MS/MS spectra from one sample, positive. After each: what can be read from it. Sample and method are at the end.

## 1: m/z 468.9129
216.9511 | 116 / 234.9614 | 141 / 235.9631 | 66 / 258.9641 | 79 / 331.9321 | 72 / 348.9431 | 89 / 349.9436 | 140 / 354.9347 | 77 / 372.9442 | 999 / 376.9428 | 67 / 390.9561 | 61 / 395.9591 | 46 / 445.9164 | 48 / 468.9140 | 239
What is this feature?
Reads as inorganic or metal-containing ion. (p = 0.80). Elutes at 1.7 min.

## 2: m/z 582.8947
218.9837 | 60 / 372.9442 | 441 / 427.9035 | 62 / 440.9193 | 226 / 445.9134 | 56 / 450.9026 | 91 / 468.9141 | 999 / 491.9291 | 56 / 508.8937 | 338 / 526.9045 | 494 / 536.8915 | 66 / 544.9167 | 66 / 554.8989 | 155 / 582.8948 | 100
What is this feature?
Reads as inorganic or metal-containing ion. (p = 0.80). Elutes at 1.7 min.

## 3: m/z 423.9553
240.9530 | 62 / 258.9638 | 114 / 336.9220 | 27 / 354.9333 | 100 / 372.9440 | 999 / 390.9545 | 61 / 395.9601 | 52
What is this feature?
Reads as inorganic or metal-containing ion. (p = 0.80). Elutes at 1.8 min.

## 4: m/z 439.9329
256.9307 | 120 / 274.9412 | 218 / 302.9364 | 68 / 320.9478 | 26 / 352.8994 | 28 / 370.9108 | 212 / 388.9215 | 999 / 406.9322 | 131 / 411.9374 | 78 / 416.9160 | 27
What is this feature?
Reads as inorganic or metal-containing ion. (p = 0.80). Elutes at 1.8 min.

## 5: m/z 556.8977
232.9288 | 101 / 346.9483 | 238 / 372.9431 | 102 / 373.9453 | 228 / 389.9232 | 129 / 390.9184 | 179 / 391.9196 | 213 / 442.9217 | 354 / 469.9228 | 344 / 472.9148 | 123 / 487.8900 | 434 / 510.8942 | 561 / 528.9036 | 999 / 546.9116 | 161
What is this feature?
Reads as inorganic or metal-containing ion. (p = 0.80). Elutes at 1.8 min.

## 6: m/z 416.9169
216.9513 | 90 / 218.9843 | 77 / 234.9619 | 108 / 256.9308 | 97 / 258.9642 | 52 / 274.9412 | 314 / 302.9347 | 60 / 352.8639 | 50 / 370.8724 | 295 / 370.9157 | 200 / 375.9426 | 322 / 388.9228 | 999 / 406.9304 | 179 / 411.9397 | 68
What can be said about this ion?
Reads as inorganic or metal-containing ion. (p = 0.80). Elutes at 1.8 min.

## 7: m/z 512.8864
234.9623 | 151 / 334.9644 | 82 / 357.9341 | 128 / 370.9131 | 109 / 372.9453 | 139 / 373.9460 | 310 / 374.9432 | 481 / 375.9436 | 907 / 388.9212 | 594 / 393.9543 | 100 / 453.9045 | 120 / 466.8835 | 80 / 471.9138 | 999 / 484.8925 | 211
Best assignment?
Reads as inorganic or metal-containing ion. (p = 0.80). Elutes at 1.8 min.

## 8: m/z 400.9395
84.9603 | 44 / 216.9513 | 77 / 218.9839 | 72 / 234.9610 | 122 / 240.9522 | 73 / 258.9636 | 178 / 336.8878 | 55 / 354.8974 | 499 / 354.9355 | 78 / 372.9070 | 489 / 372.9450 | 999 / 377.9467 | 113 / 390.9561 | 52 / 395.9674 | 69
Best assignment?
Reads as inorganic or metal-containing ion. (p = 0.80). Elutes at 1.8 min.

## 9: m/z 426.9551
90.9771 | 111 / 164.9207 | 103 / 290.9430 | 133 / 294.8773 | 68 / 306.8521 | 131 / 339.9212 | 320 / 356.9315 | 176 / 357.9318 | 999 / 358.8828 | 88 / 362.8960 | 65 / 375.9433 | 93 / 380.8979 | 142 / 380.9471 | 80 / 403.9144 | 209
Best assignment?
Reads as inorganic or metal-containing ion. (p = 0.65). Elutes at 1.8 min.

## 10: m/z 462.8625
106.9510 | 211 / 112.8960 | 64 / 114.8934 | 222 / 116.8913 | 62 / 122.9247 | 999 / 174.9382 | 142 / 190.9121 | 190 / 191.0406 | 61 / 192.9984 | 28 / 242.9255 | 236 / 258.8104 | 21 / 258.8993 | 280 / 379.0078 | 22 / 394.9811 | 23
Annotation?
Reads as inorganic or metal-containing ion. (p = 0.80). Elutes at 1.8 min.

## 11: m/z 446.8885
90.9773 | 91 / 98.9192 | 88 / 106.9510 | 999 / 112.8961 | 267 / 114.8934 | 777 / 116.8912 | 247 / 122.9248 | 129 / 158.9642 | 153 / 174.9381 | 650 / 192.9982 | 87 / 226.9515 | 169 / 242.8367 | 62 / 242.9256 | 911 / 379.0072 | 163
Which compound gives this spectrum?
Reads as inorganic or metal-containing ion. (p = 0.80). Elutes at 1.8 min.

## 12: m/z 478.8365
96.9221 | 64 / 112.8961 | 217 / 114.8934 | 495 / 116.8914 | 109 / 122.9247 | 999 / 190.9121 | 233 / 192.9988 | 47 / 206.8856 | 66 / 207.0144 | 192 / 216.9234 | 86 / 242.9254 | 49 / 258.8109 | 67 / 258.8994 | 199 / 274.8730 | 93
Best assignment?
Reads as inorganic or metal-containing ion. (p = 0.80). Elutes at 1.8 min.

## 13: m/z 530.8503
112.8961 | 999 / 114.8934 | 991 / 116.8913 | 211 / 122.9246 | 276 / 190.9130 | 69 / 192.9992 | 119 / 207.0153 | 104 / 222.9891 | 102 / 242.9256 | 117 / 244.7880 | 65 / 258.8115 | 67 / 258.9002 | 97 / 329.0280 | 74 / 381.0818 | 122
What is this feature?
Reads as inorganic or metal-containing ion. (p = 0.80). Elutes at 1.8 min.

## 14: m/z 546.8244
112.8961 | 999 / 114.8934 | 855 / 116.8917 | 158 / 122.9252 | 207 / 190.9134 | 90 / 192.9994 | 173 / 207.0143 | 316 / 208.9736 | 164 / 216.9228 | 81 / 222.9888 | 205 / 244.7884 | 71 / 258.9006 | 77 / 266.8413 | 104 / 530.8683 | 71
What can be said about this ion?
Reads as inorganic or metal-containing ion. (p = 0.80). Elutes at 1.8 min.

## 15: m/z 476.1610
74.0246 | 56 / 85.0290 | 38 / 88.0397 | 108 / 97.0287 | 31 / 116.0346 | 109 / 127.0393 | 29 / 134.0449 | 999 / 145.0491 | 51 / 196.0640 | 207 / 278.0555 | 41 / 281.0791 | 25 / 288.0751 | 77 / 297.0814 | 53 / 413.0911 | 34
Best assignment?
The ion is C16H30NO15+. A better scan would help confirm this. (p = 0.96). Elutes at 1.9 min.
Fragment ions: m/z 145.0491 C6H9O4+ | m/z 297.0814 C10H17O10+

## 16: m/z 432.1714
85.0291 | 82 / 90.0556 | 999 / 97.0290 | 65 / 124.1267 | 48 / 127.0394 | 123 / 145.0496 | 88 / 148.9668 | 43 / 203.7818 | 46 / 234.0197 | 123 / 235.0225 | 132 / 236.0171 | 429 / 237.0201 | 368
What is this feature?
Small ions: 145.0496 C6H9O4+, 127.0394 C6H7O3+, 97.0290 C5H5O2+, 90.0556 C3H8NO2+. Elutes at 1.9 min.

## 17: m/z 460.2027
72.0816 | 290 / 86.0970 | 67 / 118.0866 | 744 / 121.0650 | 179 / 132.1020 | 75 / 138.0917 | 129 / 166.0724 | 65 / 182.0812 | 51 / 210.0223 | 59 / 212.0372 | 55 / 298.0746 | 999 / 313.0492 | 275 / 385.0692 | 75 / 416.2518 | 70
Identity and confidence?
Small ions: 166.0724 C6H8N5O+, 138.0917 C8H12NO+, 132.1020 C6H14NO2+, 121.0650 C8H9O+, 118.0866 C5H12NO2+, 86.0970 C5H12N+. Elutes at 1.9 min.

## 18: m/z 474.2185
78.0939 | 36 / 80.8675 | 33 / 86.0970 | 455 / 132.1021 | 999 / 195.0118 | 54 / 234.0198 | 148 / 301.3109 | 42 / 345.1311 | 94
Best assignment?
Small ions: 132.1021 C6H14NO2+, 86.0970 C5H12N+. Candidate ion formulas, none certain: C26H33N3NaO2S+, score 0.14. Elutes at 2.0 min.

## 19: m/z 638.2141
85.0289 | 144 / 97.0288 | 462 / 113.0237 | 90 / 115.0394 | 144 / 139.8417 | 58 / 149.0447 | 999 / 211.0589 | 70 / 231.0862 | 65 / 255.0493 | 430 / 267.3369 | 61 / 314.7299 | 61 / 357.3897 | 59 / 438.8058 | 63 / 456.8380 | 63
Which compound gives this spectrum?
C22H40NO20+; most likely C22H36O20 as [M+NH4]+. No structure assigned. Likely class: Organooxygen compounds. (p = 0.78). Elutes at 2.2 min.
Fragment ions: m/z 85.0289 C4H5O2+ | m/z 97.0288 C5H5O2+ | m/z 113.0237 C5H5O3+ | m/z 115.0394 C5H7O3+ | m/z 149.0447 C5H9O5+ | m/z 231.0862 C10H15O6+ | m/z 255.0493 C11H11O7+

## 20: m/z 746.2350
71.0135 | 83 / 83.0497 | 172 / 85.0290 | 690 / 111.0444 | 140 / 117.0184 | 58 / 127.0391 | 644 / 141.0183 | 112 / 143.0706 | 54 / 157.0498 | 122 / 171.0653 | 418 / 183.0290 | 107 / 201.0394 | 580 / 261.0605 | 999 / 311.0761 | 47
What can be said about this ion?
C28H44NO22+; most likely C28H40O22 as [M+NH4]+. No structure assigned. (p = 0.84). Elutes at 2.9 min.
Fragment ions: m/z 71.0135 C3H3O2+ | m/z 83.0497 C5H7O+ | m/z 85.0290 C4H5O2+ | m/z 111.0444 C6H7O2+ | m/z 117.0184 C4H5O4+ | m/z 127.0391 C6H7O3+ | m/z 141.0183 C6H5O4+ | m/z 143.0706 C7H11O3+ | m/z 157.0498 C7H9O4+ | m/z 171.0653 C8H11O4+ | m/z 183.0290 C8H7O5+ | m/z 201.0394 C8H9O6+ | m/z 261.0605 C10H13O8+ | m/z 311.0761 C14H15O8+

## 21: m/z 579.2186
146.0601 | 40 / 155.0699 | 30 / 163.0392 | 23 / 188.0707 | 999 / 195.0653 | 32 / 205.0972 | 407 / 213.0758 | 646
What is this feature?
Tentative composition C27H35N2O12+. (p = 0.57). Elutes at 3.3 min.
Fragment ions: m/z 146.0601 C9H8NO+ | m/z 188.0707 C11H10NO2+ | m/z 205.0972 C11H13N2O2+ | m/z 213.0758 C10H13O5+

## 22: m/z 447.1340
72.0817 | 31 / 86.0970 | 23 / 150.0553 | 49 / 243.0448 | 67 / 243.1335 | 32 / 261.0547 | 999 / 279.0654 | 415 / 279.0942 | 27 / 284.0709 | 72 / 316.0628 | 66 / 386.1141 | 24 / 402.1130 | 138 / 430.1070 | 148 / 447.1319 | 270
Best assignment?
Mass differences fit NH3 to 430.1070, CH3NO to 402.1130. Candidate ion formulas, none certain: C28H19N2O4+, score 0.90. If C28H19N2O4+: main product ions: 430.1070 C28H16NO4+, 402.1130 C27H16NO3+, 284.0709 C19H10NO2+, 279.0654 C17H11O4+, 261.0547 C17H9O3+, 150.0553 C8H8NO2+. Elutes at 3.3 min.

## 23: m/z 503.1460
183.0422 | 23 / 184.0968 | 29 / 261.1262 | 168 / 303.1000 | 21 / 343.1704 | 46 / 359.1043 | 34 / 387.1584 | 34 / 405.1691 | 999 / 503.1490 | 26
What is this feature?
C17H32N2O11PS+; most likely C17H31N2O11PS as [M+H]+. No structure assigned. Likely class: Carboxylic acids and derivatives. (p = 0.79). Elutes at 3.3 min.
Fragment ions: m/z 405.1691 C17H29N2O7S+ | m/z 503.1490 C17H32N2O11PS+ (precursor)

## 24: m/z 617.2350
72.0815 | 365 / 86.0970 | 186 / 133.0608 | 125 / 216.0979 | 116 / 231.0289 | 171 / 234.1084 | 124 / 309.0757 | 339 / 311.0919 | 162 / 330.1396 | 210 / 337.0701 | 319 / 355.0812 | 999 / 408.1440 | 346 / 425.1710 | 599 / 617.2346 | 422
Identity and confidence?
Tentative composition C30H37N2O12+. (p = 0.61). Elutes at 3.4 min.
Ranked candidates for C30H36N2O12 [M+H]+: COc1cc(C2Oc3c(O)cc(C=CC(=O)OC4CC(O)(C(=O)O)CC(O)C4O)cc3C2C(=O)NCCCCN)ccc1O (in silico), p=0.19 | other, p=0.81
Fragment ions: m/z 72.0815 C4H10N+ | m/z 86.0970 C5H12N+ | m/z 133.0608 C4H9N2O3+ | m/z 231.0289 C12H7O5+ | m/z 309.0757 C18H13O5+ | m/z 311.0919 C18H15O5+ | m/z 330.1396 C11H24NO10+ | m/z 337.0701 C19H13O6+ | m/z 355.0812 C19H15O7+ | m/z 408.1440 C23H22NO6+ | m/z 425.1710 C23H25N2O6+ | m/z 617.2346 C30H37N2O12+ (precursor)

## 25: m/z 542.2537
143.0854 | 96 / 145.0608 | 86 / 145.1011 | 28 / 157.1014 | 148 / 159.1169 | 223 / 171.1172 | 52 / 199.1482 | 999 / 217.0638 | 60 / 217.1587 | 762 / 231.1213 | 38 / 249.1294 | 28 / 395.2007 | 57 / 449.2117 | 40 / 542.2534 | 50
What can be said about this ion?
Small ions: 171.1172 C13H15+, 159.1169 C12H15+, 157.1014 C12H13+, 145.0608 C5H9N2O3+, 143.0854 C11H11+. Candidate ion formulas, none certain: C25H40N3O8S+, score 0.09. Elutes at 3.4 min.

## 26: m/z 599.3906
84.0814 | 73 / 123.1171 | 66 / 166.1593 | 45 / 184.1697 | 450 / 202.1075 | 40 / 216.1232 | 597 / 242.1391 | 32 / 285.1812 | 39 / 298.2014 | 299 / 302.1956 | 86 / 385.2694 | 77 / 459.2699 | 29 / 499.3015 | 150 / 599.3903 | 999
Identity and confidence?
Candidate ion formulas, none certain: C31H55N2O9+, score 0.66. If C31H55N2O9+: fragments: 499.3015 C25H43N2O8+, 459.2699 C22H39N2O8+, 385.2694 C20H37N2O5+, 302.1956 C15H28NO5+, 298.2014 C16H28NO4+, 285.1812 C14H25N2O4+, 242.1391 C12H20NO4+, 216.1232 C10H18NO4+, 202.1075 C9H16NO4+, 184.1697 C11H22NO+, 166.1593 C11H20N+, 123.1171 C9H15+, 84.0814 C5H10N+. Elutes at 3.6 min.

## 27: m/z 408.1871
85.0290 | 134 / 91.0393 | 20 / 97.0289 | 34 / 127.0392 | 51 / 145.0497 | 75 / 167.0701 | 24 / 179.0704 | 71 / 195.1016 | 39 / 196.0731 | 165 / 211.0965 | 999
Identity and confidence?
Candidate ion formulas, none certain: C17H30NO10+, score 0.70; C18H34NO5S2+, score 0.11. If right, neutral C17H26O10, [M+NH4]+. If C17H30NO10+: assigned ions: 211.0965 C11H15O4+, 179.0704 C10H11O3+, 145.0497 C6H9O4+, 127.0392 C6H7O3+, 85.0290 C4H5O2+. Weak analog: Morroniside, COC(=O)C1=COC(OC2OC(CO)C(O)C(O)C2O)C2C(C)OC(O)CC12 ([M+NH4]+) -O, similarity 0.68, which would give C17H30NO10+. Elutes at 3.6 min.

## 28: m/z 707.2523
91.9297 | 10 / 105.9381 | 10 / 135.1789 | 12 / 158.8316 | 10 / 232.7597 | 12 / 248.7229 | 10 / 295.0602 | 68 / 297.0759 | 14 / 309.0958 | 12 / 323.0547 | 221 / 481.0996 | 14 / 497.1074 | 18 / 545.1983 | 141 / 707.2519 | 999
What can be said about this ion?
Tentatively Clemastanin B, COc1cc(CC2COC(c3ccc(OC4OC(CO)C(O)C(O)C4O)c(OC)c3)C2CO)ccc1OC1OC(CO)C(O)C(O)C1O or a related isomer (C32H44O16, [M+Na]+). (p = 0.57). Elutes at 3.6 min.
Fragment ions: m/z 295.0602 C17H11O5+ | m/z 297.0759 C17H13O5+ | m/z 309.0958 C13H18NaO7+ | m/z 323.0547 C18H11O6+ | m/z 481.0996 C21H21O13+ | m/z 545.1983 C26H34NaO11+ | m/z 707.2519 C32H44NaO16+ (precursor)

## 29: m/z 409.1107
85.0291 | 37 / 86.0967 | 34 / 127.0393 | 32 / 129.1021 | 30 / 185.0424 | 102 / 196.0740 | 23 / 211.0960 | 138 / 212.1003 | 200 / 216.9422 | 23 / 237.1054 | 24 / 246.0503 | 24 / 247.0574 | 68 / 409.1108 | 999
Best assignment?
Mass differences fit C6H10O5 to 247.0574. Small ions: 129.1021 C6H13N2O+, 127.0393 C6H7O3+, 86.0967 C5H12N+. Candidate ion formulas, none certain: C16H21N6O3S2+, score 0.10. Elutes at 3.7 min.

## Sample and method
Species named by the depositors: Viridiplantae
MS platform: Orbitrap Fusion
Setting: botanical garden, adult live plants
Dataset: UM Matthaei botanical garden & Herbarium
